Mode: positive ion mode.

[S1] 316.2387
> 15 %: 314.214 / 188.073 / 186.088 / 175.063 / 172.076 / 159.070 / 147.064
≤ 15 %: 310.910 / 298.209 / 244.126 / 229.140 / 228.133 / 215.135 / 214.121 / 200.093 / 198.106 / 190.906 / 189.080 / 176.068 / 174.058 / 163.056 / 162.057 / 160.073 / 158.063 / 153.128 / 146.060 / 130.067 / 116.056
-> Probably not a sample metabolite as such: calcium adduct ion, CaC15H36N2O2+. (p = 0.79). Retention 5.1 min.

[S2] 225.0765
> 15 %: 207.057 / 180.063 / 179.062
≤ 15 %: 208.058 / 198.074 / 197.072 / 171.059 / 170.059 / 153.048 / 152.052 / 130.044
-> Tentative composition C12H9N4O+. Much of the strong signal is not assigned to this ion. Retention 3.4 min.

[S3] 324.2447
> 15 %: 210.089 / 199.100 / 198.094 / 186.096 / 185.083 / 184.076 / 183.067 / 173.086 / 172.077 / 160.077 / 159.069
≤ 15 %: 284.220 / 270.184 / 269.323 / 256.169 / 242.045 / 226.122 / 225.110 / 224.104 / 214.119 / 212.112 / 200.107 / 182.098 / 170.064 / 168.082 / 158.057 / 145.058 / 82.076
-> Probably not a sample metabolite as such: calcium adduct ion, CaC17H36N2O+. (p = 0.70). Retention 5.2 min.

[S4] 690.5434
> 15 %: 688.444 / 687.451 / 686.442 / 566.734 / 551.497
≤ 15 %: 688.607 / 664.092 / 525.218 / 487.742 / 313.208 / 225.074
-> Tentative composition C38H77NO7P+. Retention 7.1 min.

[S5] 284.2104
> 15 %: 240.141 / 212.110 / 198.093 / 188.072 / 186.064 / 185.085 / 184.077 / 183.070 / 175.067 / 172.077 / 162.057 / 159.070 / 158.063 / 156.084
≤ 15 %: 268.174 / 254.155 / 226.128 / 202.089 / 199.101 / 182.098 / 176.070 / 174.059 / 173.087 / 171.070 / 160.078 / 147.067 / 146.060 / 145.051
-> Probably not a sample metabolite as such: calcium adduct ion, CaC14H32N2O+. This scan alone may not settle the call. (p = 0.90). Retention 4.4 min.

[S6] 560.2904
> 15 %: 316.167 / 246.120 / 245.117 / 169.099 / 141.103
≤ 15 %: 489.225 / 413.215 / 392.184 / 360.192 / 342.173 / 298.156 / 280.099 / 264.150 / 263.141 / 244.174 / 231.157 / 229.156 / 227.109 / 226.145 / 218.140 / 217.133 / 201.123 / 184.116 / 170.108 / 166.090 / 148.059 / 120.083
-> Likely formula C24H41N5O10 ([M+H]+, ion C24H42N5O10+). This scan alone may not settle the call. (p = 0.83). Retention 2.3 min.
Structure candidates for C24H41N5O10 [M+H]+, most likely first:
CCC(C)C(NC(=O)C(CCC(=O)O)NC(=O)C(N)C(C)O)C(=O)N1CCCC1C(=O)NC(C(=O)O)C(C)O (in silico) (10%)
CC(C)CC(NC(=O)C(CCC(=O)O)NC(=O)C(N)C(C)O)C(=O)N1CCCC1C(=O)NC(C(=O)O)C(C)O (in silico) (6%)
none of these (84%)
Assigned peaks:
245.117 = C15H17O3+
227.109 = C15H15O2+
217.133 = C13H17N2O+
169.099 = C8H13N2O2+
141.103 = C7H13N2O+
120.083 = C8H10N+

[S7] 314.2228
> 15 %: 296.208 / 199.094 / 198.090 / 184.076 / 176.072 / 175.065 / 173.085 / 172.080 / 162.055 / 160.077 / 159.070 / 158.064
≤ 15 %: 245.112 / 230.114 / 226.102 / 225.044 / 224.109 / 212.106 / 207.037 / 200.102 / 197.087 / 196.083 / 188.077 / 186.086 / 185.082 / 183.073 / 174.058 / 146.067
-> Probably not a sample metabolite as such: calcium adduct ion, CaC17H33NNa+. (p = 0.66). Retention 4.6 min.

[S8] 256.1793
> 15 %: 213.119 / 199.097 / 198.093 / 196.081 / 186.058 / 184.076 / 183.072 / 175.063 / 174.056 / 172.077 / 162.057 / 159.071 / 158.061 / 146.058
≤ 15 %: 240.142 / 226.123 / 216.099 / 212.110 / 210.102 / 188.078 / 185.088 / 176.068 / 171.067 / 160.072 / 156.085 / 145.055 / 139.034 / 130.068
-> Probably not a sample metabolite as such: calcium adduct ion, CaC12H28N2O+. This scan alone may not settle the call. (p = 0.65). Retention 3.8 min.

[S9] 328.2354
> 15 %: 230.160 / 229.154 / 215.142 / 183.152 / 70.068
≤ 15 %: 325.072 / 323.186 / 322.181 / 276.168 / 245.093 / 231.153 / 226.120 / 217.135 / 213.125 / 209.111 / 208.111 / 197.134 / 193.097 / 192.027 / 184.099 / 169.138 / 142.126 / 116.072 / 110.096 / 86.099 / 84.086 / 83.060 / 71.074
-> Tentative composition C14H34NO7+. The call may need more than this one scan. Retention 2.1 min.

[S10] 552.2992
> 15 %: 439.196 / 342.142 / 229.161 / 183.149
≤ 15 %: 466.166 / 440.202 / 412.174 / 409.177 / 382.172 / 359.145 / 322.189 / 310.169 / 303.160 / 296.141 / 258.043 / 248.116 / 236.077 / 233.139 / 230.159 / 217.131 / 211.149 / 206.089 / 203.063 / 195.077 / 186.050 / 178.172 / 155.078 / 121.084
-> Tentative composition C26H42N5O8+. The call may need more than this one scan. (p = 0.74). Retention 2.9 min.
Assigned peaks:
439.196 = C23H27N4O5+
409.177 = C23H25N2O5+
382.172 = C16H24N5O6+
342.142 = C13H20N5O6+
310.169 = C10H24N5O6+
230.159 = C9H20N5O2+
229.161 = C16H21O+
211.149 = C16H19+
206.089 = C5H12N5O4+
195.077 = C9H11N2O3+
186.050 = C6H8N3O4+
183.149 = C10H19N2O+

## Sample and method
Organism or sample type: Pseudomonas aeruginosa
Mass spectrometer: microTOF LC
Genotype: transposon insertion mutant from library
Extract: ethyl acetate/methanol
Strain: PA14
Data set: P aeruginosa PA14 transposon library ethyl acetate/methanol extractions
